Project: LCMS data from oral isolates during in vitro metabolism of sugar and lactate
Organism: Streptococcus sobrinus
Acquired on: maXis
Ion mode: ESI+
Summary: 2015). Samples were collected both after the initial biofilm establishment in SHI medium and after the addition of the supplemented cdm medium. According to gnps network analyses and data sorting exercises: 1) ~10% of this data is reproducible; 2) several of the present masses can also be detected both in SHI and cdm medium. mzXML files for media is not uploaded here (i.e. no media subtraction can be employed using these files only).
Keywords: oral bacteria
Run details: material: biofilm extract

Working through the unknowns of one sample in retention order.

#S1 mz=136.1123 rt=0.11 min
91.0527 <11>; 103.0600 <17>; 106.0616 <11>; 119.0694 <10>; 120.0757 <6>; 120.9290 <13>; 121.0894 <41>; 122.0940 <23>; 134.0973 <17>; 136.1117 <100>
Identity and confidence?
Composition C9H14N+; not identified further. A better scan would help confirm this.

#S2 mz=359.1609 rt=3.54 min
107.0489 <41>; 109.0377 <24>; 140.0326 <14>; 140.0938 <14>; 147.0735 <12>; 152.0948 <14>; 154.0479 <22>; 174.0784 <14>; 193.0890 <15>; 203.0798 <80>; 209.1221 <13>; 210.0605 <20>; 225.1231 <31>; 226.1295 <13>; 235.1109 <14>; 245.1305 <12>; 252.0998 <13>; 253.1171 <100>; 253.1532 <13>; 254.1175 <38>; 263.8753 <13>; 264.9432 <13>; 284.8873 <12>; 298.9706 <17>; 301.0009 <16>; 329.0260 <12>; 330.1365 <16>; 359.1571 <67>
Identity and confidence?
Ranked ion formulas (unconfirmed): C19H23N2O5+, score 0.44. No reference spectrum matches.

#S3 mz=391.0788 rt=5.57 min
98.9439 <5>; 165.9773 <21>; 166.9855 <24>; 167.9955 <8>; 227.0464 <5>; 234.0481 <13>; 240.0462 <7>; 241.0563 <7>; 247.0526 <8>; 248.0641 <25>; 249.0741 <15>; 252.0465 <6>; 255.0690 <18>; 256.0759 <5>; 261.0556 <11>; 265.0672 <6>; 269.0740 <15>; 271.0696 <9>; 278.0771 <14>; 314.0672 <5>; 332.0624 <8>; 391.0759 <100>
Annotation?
No confident formula. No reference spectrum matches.

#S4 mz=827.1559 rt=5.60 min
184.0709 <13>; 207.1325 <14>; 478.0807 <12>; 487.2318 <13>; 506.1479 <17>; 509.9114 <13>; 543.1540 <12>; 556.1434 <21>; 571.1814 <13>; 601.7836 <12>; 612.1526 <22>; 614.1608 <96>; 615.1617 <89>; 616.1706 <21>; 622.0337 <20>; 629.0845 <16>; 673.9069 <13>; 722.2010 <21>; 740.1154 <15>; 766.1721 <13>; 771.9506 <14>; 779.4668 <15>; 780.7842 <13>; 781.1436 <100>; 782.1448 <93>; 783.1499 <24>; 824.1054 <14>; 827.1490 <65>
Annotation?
Neutral losses: CH2O2 to 781.1436. No confident formula. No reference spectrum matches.

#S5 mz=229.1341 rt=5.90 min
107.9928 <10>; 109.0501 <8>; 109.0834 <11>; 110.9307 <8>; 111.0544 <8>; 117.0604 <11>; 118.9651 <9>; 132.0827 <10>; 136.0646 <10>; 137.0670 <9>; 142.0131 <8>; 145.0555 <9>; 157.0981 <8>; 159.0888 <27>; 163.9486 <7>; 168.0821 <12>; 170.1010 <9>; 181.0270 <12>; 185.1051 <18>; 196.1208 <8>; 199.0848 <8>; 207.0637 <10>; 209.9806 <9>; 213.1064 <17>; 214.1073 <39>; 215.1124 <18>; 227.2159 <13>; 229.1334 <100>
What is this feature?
Tentative composition C14H17N2O+.

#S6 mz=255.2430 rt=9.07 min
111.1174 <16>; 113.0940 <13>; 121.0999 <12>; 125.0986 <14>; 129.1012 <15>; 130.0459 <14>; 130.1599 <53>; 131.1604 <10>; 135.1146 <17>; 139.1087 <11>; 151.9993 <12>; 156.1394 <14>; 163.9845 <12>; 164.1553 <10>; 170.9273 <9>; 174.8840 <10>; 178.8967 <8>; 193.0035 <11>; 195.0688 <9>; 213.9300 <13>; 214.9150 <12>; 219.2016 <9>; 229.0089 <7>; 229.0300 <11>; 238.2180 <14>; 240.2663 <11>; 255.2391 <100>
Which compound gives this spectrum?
Fragments with one fitting formula: 130.1599 C8H20N+, 111.1174 C8H15+. No confident formula. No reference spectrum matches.

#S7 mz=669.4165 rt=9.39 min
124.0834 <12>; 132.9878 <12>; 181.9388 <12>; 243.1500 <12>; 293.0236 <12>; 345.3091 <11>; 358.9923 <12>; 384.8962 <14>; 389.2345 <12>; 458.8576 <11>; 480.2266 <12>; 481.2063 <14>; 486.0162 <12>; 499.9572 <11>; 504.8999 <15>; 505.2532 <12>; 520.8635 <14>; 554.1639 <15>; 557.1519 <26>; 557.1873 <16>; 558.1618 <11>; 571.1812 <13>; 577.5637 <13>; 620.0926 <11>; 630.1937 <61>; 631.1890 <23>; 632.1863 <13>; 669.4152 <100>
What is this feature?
Neutral losses: C12H20O10 to 345.3091. No confident formula. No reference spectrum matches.

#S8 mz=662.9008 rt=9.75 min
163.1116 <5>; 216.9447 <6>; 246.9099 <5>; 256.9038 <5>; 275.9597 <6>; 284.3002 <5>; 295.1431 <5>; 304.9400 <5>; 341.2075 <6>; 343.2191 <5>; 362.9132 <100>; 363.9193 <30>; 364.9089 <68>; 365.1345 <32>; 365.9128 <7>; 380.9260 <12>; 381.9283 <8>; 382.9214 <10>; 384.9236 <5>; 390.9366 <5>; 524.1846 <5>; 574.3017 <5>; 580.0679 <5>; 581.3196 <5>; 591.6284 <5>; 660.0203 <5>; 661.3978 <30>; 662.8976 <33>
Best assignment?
Reads as inorganic or metal-containing ion.

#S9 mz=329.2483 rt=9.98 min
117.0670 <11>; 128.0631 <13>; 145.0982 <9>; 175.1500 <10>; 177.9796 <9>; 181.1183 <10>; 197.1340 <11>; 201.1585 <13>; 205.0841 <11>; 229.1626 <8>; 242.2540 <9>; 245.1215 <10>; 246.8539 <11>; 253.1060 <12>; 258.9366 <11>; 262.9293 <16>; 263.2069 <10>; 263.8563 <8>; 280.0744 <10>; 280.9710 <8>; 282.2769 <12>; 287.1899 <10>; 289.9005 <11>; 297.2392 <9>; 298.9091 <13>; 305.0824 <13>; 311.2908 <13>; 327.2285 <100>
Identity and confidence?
Tentative composition C22H33O2+. Much of the strong signal is not assigned to this ion.

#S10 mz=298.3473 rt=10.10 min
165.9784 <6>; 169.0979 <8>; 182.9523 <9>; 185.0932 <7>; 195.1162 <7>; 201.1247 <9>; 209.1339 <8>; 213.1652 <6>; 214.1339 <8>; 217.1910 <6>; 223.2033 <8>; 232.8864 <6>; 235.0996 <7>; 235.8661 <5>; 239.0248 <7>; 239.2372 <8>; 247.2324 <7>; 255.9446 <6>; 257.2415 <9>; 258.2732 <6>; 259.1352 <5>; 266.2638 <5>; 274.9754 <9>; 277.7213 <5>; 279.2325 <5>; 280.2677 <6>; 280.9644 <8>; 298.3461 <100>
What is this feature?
Tentative composition C20H44N+.

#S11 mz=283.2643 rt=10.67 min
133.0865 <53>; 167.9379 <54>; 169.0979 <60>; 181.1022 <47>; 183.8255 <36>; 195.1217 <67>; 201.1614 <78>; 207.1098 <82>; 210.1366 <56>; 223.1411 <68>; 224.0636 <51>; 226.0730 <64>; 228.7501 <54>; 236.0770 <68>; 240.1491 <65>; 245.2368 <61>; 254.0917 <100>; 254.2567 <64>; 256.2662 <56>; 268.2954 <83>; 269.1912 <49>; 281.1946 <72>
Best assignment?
Tentative composition C18H35O2+. This ion alone may not settle the call. Much of the strong signal is not assigned to this ion.

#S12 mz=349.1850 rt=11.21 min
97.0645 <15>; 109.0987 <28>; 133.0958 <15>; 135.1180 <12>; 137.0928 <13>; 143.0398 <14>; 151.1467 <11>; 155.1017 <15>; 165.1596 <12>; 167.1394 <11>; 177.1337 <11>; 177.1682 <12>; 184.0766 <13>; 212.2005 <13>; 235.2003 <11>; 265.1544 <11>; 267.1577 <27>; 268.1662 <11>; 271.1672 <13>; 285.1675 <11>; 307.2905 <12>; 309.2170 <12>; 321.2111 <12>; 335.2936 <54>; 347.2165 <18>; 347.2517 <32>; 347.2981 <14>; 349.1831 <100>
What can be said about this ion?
Neutral losses: CH2O2 + H2O to 285.1675. Fragments with one fitting formula: 135.1180 C10H15+. No confident formula. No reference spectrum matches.

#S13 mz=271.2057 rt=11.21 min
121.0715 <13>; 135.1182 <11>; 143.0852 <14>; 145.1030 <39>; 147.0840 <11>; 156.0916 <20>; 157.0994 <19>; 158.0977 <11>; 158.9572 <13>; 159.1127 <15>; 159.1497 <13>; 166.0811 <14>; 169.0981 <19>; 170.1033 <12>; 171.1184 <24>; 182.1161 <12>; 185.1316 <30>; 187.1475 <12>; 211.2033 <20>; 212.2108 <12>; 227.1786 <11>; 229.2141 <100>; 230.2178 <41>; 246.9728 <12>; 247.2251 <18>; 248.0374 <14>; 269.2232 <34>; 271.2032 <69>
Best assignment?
Tentative composition C19H27O+. A better scan would help confirm this. Much of the strong signal is not assigned to this ion.

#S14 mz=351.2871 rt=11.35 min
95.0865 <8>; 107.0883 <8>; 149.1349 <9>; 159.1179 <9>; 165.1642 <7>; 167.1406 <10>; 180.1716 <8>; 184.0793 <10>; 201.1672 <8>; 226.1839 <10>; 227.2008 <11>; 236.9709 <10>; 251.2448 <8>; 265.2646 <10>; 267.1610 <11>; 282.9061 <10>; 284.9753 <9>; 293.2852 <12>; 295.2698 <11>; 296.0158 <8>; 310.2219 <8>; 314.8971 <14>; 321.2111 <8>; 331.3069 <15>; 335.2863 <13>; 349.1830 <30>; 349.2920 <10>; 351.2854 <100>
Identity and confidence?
Fragments with one fitting formula: 165.1642 C12H21+, 95.0865 C7H11+. No confident formula. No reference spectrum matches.

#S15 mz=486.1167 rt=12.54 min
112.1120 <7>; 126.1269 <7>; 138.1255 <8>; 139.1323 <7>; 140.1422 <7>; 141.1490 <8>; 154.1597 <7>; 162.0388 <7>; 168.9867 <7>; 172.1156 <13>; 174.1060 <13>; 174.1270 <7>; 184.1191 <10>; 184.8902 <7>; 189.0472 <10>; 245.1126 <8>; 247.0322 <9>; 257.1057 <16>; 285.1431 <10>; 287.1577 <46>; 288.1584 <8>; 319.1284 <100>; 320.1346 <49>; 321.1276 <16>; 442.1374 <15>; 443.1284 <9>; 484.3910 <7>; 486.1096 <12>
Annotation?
Fragments with one fitting formula: 154.1597 C10H20N+, 140.1422 C9H18N+, 126.1269 C8H16N+, 112.1120 C7H14N+. No confident formula. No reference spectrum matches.

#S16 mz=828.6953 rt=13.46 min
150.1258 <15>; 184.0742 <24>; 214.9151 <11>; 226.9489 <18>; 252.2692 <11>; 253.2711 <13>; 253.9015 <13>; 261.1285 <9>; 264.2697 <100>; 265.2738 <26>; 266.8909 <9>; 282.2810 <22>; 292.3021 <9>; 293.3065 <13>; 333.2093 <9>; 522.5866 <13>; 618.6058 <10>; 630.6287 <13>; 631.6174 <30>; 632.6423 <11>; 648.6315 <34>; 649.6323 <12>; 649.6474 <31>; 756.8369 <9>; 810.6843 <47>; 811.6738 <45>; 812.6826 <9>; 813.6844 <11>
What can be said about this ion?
Likely formula C48H93NO9 ([M+H]+, ion C48H94NO9+).
Assigned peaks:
810.6843 C48H92NO8+ loss of H2O
649.6474 C43H85O3+
648.6315 C42H82NO3+
631.6174 C46H79+
292.3021 C20H38N+
282.2810 C18H36NO+
264.2697 C18H34N+
261.1285 C19H17O+
252.2692 C17H34N+
184.0742 C12H10NO+
150.1258 C10H16N+

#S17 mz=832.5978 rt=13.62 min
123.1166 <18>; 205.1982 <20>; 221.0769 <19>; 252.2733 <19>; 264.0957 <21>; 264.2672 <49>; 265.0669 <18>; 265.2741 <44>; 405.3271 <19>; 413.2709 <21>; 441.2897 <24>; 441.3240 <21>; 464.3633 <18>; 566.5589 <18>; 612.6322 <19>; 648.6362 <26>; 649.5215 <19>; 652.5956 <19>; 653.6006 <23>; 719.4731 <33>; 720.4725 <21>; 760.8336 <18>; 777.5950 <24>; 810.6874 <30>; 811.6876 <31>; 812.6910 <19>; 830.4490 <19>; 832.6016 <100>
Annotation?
Tentative composition C47H88KNO6P+. This ion alone may not settle the call.
Assigned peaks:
832.6016 C47H88KNO6P+ precursor
777.5950 C45H87KO5P+ loss of C2HNO
720.4725 C39H72KNO6P+
719.4731 C40H73KO6P+
648.6362 C46H82N+
566.5589 C40H72N+
264.2672 C18H34N+
123.1166 C9H15+

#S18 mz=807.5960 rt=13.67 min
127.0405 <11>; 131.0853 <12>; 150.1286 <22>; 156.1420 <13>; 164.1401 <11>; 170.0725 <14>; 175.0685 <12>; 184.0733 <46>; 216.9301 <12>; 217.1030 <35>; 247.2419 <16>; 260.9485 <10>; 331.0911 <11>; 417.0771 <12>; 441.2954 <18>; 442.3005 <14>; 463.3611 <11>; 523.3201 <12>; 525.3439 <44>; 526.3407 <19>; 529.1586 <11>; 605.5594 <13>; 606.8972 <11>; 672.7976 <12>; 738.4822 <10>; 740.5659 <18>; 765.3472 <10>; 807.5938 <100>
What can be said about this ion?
Fragments with one fitting formula: 150.1286 C10H16N+. No confident formula. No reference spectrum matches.

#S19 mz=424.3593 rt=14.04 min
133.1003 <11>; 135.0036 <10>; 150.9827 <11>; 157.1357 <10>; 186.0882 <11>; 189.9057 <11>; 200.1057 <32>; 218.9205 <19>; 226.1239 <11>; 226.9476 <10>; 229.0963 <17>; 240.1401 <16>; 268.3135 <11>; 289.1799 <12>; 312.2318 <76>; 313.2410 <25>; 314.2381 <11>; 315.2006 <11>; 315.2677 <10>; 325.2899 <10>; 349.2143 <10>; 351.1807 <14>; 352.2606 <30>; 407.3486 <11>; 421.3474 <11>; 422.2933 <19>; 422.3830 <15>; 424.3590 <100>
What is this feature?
Ranked ion formulas (unconfirmed): C29H46NO+, score 0.34. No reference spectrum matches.
